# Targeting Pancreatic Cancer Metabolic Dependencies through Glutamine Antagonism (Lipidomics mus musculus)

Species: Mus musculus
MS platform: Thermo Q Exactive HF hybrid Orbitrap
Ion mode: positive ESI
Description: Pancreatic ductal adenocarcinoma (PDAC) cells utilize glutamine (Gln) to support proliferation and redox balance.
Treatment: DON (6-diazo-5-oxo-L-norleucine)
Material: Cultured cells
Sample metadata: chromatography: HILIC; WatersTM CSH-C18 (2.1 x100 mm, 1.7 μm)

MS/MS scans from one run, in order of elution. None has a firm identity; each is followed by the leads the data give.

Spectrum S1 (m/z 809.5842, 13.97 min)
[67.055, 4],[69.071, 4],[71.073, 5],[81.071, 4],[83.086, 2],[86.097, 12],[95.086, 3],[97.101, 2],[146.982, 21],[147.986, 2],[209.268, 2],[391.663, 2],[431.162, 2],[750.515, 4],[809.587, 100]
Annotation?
A weak lead: PC 36:2, C44H84NO8P, [M+Na]+. The selected precursor is its M+1 isotope peak.

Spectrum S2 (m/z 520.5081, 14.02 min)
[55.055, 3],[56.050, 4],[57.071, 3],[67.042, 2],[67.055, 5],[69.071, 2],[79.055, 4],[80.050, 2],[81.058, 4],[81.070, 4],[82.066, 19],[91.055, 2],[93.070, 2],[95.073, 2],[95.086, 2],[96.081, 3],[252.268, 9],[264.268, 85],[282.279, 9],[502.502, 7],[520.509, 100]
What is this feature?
The ion is C34H66NO2+.

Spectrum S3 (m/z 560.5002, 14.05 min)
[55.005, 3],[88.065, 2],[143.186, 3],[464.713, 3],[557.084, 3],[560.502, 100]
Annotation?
The ion is C34H67NNaO3+. Another ion of the same compound would help confirm this.

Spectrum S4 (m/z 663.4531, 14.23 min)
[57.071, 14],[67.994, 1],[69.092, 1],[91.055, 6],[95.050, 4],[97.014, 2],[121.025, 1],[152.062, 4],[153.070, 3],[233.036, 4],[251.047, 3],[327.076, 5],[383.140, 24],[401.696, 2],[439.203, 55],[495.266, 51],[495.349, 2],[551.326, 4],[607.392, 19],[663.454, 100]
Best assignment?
Small ions: 95.050 C6H7O+, 91.055 C7H7+.

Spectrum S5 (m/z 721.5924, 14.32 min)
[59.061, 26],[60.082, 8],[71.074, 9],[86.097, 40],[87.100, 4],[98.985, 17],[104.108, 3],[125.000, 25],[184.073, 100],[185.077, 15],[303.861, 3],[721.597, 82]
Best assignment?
The ion is C40H83NO7P+. The selected precursor is its M+1 isotope peak.

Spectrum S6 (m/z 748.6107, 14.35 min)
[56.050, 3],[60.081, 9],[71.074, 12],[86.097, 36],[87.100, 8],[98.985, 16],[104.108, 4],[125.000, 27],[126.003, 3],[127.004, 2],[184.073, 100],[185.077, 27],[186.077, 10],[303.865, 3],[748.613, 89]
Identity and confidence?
Small ions: 86.097 C5H12N+, 60.081 C3H10N+.

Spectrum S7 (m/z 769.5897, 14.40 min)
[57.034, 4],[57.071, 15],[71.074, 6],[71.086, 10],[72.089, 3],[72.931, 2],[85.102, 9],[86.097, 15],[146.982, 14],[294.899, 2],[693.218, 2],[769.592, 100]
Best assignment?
A weak lead: PC O-34:1, C42H84NO7P, [M+Na]+. The selected precursor is its M+1 isotope peak.

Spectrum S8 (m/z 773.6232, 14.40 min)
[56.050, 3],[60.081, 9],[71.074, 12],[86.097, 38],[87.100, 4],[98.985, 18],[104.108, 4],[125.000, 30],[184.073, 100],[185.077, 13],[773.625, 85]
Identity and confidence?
[M+H]+ of PC O-36:2, C44H86NO7P. The selected precursor is its M+1 isotope peak.

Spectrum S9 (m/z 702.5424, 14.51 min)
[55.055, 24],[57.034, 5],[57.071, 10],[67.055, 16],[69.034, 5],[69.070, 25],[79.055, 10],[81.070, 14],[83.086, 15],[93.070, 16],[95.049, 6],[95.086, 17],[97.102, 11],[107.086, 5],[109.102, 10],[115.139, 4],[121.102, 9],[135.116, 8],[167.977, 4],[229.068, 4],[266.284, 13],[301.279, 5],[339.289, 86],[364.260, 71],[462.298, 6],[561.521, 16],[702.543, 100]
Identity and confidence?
The ion is C39H77NO7P+.

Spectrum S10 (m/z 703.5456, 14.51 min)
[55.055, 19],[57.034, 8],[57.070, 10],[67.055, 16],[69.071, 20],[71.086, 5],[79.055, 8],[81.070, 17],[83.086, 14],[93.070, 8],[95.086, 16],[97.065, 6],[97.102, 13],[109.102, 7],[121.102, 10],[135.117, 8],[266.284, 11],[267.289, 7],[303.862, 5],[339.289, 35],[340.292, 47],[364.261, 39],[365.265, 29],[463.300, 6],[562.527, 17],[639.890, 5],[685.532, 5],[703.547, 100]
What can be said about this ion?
The ion is C39H77NO7P+. The selected precursor is its M+1 isotope peak.

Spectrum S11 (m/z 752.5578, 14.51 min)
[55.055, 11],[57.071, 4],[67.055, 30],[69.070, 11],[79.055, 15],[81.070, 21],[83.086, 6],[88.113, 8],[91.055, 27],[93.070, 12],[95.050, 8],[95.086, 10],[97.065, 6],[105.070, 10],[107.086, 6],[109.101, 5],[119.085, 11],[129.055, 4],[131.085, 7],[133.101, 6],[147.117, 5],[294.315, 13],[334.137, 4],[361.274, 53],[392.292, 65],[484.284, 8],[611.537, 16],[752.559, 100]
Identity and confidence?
The ion is C43H79NO7P+. Likely class: Glycerophospholipids.
Fragment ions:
  752.559 = C43H79NO7P+ precursor
  484.284 = C25H43NO6P+
  147.117 = C11H15+
  133.101 = C10H13+
  131.085 = C10H11+
  129.055 = C6H9O3+
  119.085 = C9H11+
  109.101 = C8H13+
  107.086 = C8H11+
  105.070 = C8H9+
  97.065 = C6H9O+
  95.086 = C7H11+
  95.050 = C6H7O+
  93.070 = C7H9+
  91.055 = C7H7+
  88.113 = C5H14N+
  83.086 = C6H11+
  81.070 = C6H9+
  79.055 = C6H7+
  69.070 = C5H9+
  67.055 = C5H7+
  57.071 = C4H9+
  55.055 = C4H7+

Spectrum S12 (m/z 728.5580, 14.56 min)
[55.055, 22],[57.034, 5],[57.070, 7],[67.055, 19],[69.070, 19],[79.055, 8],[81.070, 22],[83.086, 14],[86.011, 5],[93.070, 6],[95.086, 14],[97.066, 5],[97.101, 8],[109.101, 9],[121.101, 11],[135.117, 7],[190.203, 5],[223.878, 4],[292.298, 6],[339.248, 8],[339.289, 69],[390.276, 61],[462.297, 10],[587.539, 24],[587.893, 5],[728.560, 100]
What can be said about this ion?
The ion is C41H79NO7P+.

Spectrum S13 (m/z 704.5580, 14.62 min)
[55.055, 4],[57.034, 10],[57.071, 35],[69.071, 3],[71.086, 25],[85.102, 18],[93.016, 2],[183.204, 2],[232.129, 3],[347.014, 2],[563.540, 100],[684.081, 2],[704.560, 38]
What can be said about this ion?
The ion is C39H79NO7P+.

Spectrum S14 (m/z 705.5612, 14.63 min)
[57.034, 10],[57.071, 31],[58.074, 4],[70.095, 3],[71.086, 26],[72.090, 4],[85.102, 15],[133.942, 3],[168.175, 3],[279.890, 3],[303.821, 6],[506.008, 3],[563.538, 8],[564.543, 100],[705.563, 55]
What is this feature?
The ion is C39H79NO7P+. Likely class: Glycerophospholipids. The selected precursor is its M+1 isotope peak.

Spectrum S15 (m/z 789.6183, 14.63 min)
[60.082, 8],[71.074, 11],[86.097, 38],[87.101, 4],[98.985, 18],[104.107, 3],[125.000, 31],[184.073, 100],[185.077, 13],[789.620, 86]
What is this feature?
[M+H]+ of PC 36:1, C44H86NO8P. The selected precursor is its M+1 isotope peak.

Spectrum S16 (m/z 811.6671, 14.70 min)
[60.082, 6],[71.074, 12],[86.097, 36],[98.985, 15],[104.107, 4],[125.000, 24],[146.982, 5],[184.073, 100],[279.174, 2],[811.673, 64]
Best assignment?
Probably SM 42:3;O2, C47H91N2O6P, as [M+H]+.
Fragment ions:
  811.673 = C47H92N2O6P+ precursor
  184.073 = C5H15NO4P+
  125.000 = C2H6O4P+
  98.985 = H4O4P+
  86.097 = C5H12N+
  60.082 = C3H10N+

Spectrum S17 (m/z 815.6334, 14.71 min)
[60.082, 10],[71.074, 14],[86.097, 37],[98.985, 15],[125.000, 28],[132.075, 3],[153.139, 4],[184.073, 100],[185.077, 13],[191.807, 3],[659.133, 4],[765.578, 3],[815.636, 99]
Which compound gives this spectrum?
[M+H]+ of PC 38:2, C46H88NO8P. The selected precursor is its M+1 isotope peak.

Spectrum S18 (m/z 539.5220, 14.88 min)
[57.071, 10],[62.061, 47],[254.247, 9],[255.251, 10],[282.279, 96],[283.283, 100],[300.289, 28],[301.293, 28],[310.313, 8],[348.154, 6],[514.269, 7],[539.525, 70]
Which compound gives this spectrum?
The ion is C34H68NO3+. The selected precursor is its M+1 isotope peak.

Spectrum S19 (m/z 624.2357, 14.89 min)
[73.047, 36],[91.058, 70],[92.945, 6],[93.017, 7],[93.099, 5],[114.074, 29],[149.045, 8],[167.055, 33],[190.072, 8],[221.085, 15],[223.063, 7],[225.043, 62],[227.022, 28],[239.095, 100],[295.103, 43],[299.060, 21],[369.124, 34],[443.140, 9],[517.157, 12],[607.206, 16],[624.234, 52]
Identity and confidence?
Reads as siloxane background ion.
